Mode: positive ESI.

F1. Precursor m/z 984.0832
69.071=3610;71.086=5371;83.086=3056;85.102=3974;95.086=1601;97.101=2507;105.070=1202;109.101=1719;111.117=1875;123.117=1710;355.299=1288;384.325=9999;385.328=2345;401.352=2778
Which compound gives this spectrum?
Fragments with one fitting formula: 111.117 C8H15+, 109.101 C8H13+, 105.070 C8H9+, 97.101 C7H13+, 95.086 C7H11+, 85.102 C6H13+, 83.086 C6H11+, 71.086 C5H11+, 69.071 C5H9+. The spectrum may be mixed. It comes off at 1347 s. CE 30.

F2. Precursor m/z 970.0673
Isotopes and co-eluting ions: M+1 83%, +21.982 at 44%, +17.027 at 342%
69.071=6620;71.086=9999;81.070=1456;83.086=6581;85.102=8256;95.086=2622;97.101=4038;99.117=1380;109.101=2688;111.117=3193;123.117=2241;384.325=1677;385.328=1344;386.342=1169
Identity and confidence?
Fragments with one fitting formula: 111.117 C8H15+, 109.101 C8H13+, 99.117 C7H15+, 97.101 C7H13+, 95.086 C7H11+, 85.102 C6H13+, 83.086 C6H11+, 81.070 C6H9+, 71.086 C5H11+, 69.071 C5H9+. It comes off at 1347 s. CE 30.

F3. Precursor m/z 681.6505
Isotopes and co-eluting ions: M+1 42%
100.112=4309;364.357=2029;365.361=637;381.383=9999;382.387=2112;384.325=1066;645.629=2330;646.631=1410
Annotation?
Tentatively CCCCCCC(O)CCCCCCCCCCC(=O)NCCCCCCNC(=O)CCCCCCCCCCC(O)CCCCCC or a related isomer (C42H84N2O4, [M+H]+). Likely class: Fatty Acyls. Estimated probability 0.55. It comes off at 1348 s. CE 30.
Peaks: 100.112 C6H14N+; 381.383 C24H49N2O+; 645.629 C42H81N2O2+ (loss of 2 H2O)
Chance of each structure for C42H84N2O4 [M+H]+: 0.55 CCCCCCC(O)CCCCCCCCCCC(=O)NCCCCCCNC(=O)CCCCCCCCCCC(O)CCCCCC; 0.45 not listed

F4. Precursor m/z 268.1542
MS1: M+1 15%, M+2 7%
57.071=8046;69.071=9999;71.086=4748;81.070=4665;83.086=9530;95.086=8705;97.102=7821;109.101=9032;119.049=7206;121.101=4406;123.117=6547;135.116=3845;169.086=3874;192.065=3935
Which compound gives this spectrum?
Ion C14H22NO4+, likely [M+NH4]+ of C14H18O4; structure open. Estimated probability 0.88. It comes off at 1351 s. CE 30.
Peaks: 57.071 C4H9+; 69.071 C5H9+ (loss of C9H13NO4); 71.086 C5H11+ (loss of C9H11NO4); 81.070 C6H9+ (loss of C8H13NO4); 83.086 C6H11+ (loss of C8H11NO4); 95.086 C7H11+ (loss of C7H11NO4); 97.102 C7H13+ (loss of C7H9NO4); 109.101 C8H13+ (loss of C6H9NO4); 119.049 C8H7O+ (loss of C6H15NO3); 121.101 C9H13+ (loss of C5H9NO4); 135.116 C10H15+ (loss of C4H7NO4); 169.086 C9H13O3+ (loss of C5H9NO)

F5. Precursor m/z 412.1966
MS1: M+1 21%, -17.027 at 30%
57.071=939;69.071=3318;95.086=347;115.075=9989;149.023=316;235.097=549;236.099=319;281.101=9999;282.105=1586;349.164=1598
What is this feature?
Ion C20H30NO8+, likely [M+NH4]+ of C20H26O8; structure open. Likely class: Benzene and substituted derivatives. Estimated probability 0.96. It comes off at 1352 s. CE 30.
Peaks: 57.071 C4H9+; 69.071 C5H9+; 115.075 C6H11O2+; 235.097 C13H15O4+ (loss of C7H15NO4)

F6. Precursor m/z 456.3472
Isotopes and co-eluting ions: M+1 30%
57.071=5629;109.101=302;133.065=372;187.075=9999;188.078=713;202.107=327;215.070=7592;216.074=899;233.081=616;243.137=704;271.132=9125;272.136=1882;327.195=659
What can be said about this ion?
Tentative composition C29H46NO3+. Estimated probability 0.79. It comes off at 1353 s. CE 30.
Peaks: 57.071 C4H9+; 187.075 C12H11O2+; 215.070 C13H11O3+

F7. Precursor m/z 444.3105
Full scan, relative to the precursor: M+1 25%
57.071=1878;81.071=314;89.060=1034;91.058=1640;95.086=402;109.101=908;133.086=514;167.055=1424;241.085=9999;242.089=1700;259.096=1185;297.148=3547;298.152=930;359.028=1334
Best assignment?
Ion C27H42NO4+, likely [M+NH4]+ of C27H38O4; structure open. It comes off at 1355 s. CE 30.

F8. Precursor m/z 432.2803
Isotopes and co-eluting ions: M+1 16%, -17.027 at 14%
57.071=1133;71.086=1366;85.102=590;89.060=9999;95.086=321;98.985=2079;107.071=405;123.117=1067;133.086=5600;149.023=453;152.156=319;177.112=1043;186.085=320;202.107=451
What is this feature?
Likely Nonaethylene glycol, OCCOCCOCCOCCOCCOCCOCCOCCOCCO (C18H38O10, [M+NH4]+). Likely class: Organooxygen compounds. Estimated probability 0.84. It comes off at 1362 s. CE 30.
Peaks: 57.071 C4H9+; 71.086 C5H11+; 85.102 C6H13+; 89.060 C4H9O2+; 107.071 C4H11O3+; 133.086 C6H13O3+; 149.023 C8H5O3+; 177.112 C8H17O4+; 202.107 C9H16NO4+
Chance of each structure for C18H38O10 [M+NH4]+: 0.84 Nonaethylene glycol, OCCOCCOCCOCCOCCOCCOCCOCCOCCO; 0.16 not listed

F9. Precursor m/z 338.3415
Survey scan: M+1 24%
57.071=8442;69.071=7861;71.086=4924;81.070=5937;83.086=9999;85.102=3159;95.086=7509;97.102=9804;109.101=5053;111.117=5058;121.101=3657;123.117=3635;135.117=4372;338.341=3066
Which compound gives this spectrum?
Ion C22H44NO+, likely [M+H]+ of C22H43NO; structure open. Likely class: Fatty Acyls. Estimated probability 0.94. It comes off at 1364 s. CE 30.
Peaks: 57.071 C4H9+; 69.071 C5H9+; 71.086 C5H11+; 81.070 C6H9+; 83.086 C6H11+; 85.102 C6H13+; 95.086 C7H11+; 97.102 C7H13+; 109.101 C8H13+; 111.117 C8H15+; 121.101 C9H13+; 135.117 C10H15+; 338.341 precursor

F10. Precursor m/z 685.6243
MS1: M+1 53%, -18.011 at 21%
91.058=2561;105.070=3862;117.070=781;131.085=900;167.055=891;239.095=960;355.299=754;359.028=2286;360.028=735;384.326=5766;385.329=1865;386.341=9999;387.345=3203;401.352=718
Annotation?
Ranked ion formulas (unconfirmed): C44H81N2O3+, score 0.62. The first would be C44H80N2O3 as [M+H]+. If C44H81N2O3+: assigned ions: 386.341 C26H44NO+, 384.326 C26H42NO+, 355.299 C25H39O+, 131.085 C10H11+, 117.070 C9H9+, 105.070 C8H9+. It comes off at 1366 s. CE 30.

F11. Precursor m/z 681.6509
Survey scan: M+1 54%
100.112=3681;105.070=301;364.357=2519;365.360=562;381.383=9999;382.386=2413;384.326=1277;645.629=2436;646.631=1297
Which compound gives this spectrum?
Composition C42H85N2O4+; not identified further. It comes off at 1369 s. CE 30.

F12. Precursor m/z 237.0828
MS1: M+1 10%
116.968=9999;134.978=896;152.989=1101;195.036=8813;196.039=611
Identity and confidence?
Likely calcium adduct ion: CaC8H21O3S+. Estimated probability 0.93. It comes off at 1372 s. CE 30.

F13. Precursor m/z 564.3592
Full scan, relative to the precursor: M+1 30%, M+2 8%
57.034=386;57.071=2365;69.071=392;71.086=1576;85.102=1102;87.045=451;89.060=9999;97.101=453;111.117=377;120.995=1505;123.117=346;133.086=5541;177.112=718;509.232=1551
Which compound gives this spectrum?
Tentatively dodecaethylene glycol, OCCOCCOCCOCCOCCOCCOCCOCCOCCOCCOCCOCCO or a related isomer (C24H50O13, [M+NH4]+). Likely class: Organooxygen compounds. Estimated probability 0.65. It comes off at 1376 s. CE 30.
Peaks: 57.071 C4H9+; 71.086 C5H11+; 85.102 C6H13+; 87.045 C4H7O2+; 89.060 C4H9O2+; 97.101 C7H13+; 133.086 C6H13O3+; 177.112 C8H17O4+
Chance of each structure for C24H50O13 [M+NH4]+: 0.43 dodecaethylene glycol, OCCOCCOCCOCCOCCOCCOCCOCCOCCOCCOCCOCCO; 0.57 not listed

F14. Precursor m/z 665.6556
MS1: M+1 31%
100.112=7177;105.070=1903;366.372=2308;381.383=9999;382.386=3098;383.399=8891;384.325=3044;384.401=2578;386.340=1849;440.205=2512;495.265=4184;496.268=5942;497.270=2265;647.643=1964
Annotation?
Ion C42H85N2O3+, likely [M+H]+ of C42H84N2O3; structure open. It comes off at 1378 s. CE 30.

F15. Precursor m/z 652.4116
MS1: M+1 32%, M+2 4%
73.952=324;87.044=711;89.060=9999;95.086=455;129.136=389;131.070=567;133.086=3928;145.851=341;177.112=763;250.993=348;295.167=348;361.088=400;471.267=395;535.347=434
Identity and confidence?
Likely HO-PEG14-OH, OCCOCCOCCOCCOCCOCCOCCOCCOCCOCCOCCOCCOCCOCCO (C28H58O15, [M+NH4]+). Likely class: Organooxygen compounds. Estimated probability 0.84. It comes off at 1378 s. CE 30.
Peaks: 87.044 C4H7O2+; 89.060 C4H9O2+; 95.086 C7H11+; 131.070 C6H11O3+; 133.086 C6H13O3+; 177.112 C8H17O4+
Chance of each structure for C28H58O15 [M+NH4]+: 0.84 HO-PEG14-OH, OCCOCCOCCOCCOCCOCCOCCOCCOCCOCCOCCOCCOCCOCCO; 0.16 not listed

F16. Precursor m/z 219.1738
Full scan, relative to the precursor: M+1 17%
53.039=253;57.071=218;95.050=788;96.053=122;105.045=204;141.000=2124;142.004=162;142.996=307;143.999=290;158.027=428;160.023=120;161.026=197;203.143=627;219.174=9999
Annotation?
Tentative composition C15H23O+. It comes off at 1379 s. CE 30.

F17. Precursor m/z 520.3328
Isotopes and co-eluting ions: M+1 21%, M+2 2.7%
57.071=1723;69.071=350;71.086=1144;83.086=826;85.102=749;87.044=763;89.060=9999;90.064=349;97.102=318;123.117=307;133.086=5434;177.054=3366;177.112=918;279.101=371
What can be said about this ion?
Tentatively undecaethylene glycol, OCCOCCOCCOCCOCCOCCOCCOCCOCCOCCOCCO (C22H46O12, [M+NH4]+). Likely class: Organooxygen compounds. Estimated probability 0.64. It comes off at 1379 s. CE 30.
Peaks: 57.071 C4H9+; 71.086 C5H11+; 83.086 C6H11+; 85.102 C6H13+; 87.044 C4H7O2+; 89.060 C4H9O2+; 133.086 C6H13O3+; 177.054 C10H9O3+; 177.112 C8H17O4+
Chance of each structure for C22H46O12 [M+NH4]+: 0.64 undecaethylene glycol, OCCOCCOCCOCCOCCOCCOCCOCCOCCOCCOCCO; 0.36 not listed

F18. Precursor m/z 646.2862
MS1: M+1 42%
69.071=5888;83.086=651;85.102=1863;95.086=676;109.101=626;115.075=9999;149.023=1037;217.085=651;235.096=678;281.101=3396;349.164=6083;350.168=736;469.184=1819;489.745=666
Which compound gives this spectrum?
Tentative composition C33H44NO12+. Estimated probability 0.51. It comes off at 1381 s. CE 30.
Peaks: 69.071 C5H9+; 83.086 C6H11+; 85.102 C6H13+; 95.086 C7H11+; 109.101 C8H13+; 115.075 C6H11O2+; 149.023 C8H5O3+; 349.164 C19H25O6+

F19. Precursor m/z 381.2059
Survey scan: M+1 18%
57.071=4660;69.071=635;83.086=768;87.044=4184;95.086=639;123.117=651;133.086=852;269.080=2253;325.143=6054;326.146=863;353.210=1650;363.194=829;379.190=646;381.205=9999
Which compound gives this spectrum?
Ion C24H29O4+, likely [M+H]+ of C24H28O4; structure open. Estimated probability 0.84. It comes off at 1381 s. CE 30.
Peaks: 57.071 C4H9+; 69.071 C5H9+; 83.086 C6H11+; 87.044 C4H7O2+; 95.086 C7H11+; 381.205 precursor

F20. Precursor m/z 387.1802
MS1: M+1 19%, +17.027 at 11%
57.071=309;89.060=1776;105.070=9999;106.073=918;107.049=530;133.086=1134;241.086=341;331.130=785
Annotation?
Ion C22H27O6+, likely [M+H]+ of C22H26O6; structure open. Estimated probability 0.88. It comes off at 1384 s. CE 30.
Peaks: 105.070 C8H9+; 107.049 C7H7O+
Chance of each structure for C22H26O6 [M+H]+: 0.45 Cc1ccc(C2OC3COC(c4ccc(C)cc4)OC3C(C(O)CO)O2)cc1; 0.06 CC1(c2ccccc2)OC2COC(C)(c3ccccc3)OC2C(C(O)CO)O1; 0.06 Cc1ccc(COC2OC3COC(c4ccc(C)cc4)OC3C(O)C2O)cc1; 0.05 Cc1ccc(C2OCC(C3OC(c4ccc(C)cc4)OC3C(O)CO)O2)cc1; 0.04 Tofogliflozin, CCc1ccc(Cc2ccc3c(c2)C2(OC3)OC(CO)C(O)C(O)C2O)cc1; 0.34 not listed

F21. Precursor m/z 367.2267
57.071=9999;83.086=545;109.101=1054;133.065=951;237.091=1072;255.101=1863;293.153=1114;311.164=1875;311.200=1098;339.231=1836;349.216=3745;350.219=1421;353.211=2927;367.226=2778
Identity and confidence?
Ion C24H31O3+, likely [M+H]+ of C24H30O3; structure open. Estimated probability 0.83. It comes off at 1388 s. CE 30.
Peaks: 57.071 C4H9+; 83.086 C6H11+; 109.101 C8H13+; 133.065 C9H9O+; 237.091 C16H13O2+ (loss of C8H18O); 311.164 C20H23O3+ (loss of C4H8); 311.200 C21H27O2+ (loss of C3H4O); 349.216 C24H29O2+ (loss of H2O); 353.211 C23H29O3+ (loss of CH2); 367.226 precursor

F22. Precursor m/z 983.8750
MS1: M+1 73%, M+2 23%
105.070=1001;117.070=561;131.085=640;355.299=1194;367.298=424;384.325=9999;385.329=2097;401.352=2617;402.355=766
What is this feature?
Fragments with one fitting formula: 131.085 C10H11+, 117.070 C9H9+, 105.070 C8H9+. It comes off at 1392 s. CE 30.

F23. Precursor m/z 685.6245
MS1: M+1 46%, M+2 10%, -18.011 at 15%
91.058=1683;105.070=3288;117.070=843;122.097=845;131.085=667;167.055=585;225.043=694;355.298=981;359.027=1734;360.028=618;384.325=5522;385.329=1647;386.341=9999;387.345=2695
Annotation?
Fragments with one fitting formula: 131.085 C10H11+, 122.097 C8H12N+, 117.070 C9H9+, 105.070 C8H9+. Ranked ion formulas (unconfirmed): C42H86O4P+, score 0.25. It comes off at 1397 s. CE 30.

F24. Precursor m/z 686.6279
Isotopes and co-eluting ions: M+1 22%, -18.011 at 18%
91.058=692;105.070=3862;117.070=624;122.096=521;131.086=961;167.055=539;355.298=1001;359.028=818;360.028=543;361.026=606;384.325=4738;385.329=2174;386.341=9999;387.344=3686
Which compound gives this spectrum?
Fragments with one fitting formula: 131.086 C10H11+, 122.096 C8H12N+, 117.070 C9H9+, 105.070 C8H9+. Ranked ion formulas (unconfirmed): C41H84NO6+, score 0.44. It comes off at 1398 s. CE 30.

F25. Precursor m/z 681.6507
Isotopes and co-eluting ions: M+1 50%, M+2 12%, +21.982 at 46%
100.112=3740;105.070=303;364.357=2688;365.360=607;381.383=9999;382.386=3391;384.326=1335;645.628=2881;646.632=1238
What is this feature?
Composition C42H85N2O4+; not identified further. It comes off at 1400 s. CE 30.

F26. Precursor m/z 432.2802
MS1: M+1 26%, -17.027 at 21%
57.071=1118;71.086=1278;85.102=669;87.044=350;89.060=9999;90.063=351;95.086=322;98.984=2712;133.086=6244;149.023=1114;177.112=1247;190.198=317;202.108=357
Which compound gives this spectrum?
Likely Nonaethylene glycol, OCCOCCOCCOCCOCCOCCOCCOCCOCCO (C18H38O10, [M+NH4]+). Likely class: Organooxygen compounds. Estimated probability 0.85. It comes off at 1406 s. CE 30.
Peaks: 57.071 C4H9+; 71.086 C5H11+; 85.102 C6H13+; 89.060 C4H9O2+; 133.086 C6H13O3+; 149.023 C8H5O3+; 177.112 C8H17O4+
Chance of each structure for C18H38O10 [M+NH4]+: 0.85 Nonaethylene glycol, OCCOCCOCCOCCOCCOCCOCCOCCOCCO; 0.15 not listed

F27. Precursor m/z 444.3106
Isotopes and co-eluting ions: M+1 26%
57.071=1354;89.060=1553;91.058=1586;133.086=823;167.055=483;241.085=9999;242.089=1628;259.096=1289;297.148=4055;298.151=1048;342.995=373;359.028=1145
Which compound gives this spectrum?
Ion C27H42NO4+, likely [M+NH4]+ of C27H38O4; structure open. It comes off at 1408 s. CE 30.

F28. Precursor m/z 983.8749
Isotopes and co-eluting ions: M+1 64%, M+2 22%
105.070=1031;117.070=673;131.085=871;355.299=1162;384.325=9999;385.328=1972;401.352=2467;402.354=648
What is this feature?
Fragments with one fitting formula: 131.085 C10H11+, 117.070 C9H9+, 105.070 C8H9+. It comes off at 1413 s. CE 30.

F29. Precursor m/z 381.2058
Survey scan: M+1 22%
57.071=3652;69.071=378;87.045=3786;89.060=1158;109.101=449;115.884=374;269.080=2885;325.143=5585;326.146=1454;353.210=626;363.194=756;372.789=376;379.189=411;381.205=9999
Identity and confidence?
Ion C24H29O4+, likely [M+H]+ of C24H28O4; structure open. It comes off at 1413 s. CE 30.

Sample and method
Organism or sample type: Cricetulus griseus
Acquired on: Thermo Q Exactive Orbitrap
Extract: acidified chloroform/methanol (1:2)
Material: Golgi membrane from CHO cells
Sample metadata: Golgi membrane sample; chromatography: Reversed phase; ACQUITY BEH C8 column (2.1 × 100 mm, 1.7 µm)
Data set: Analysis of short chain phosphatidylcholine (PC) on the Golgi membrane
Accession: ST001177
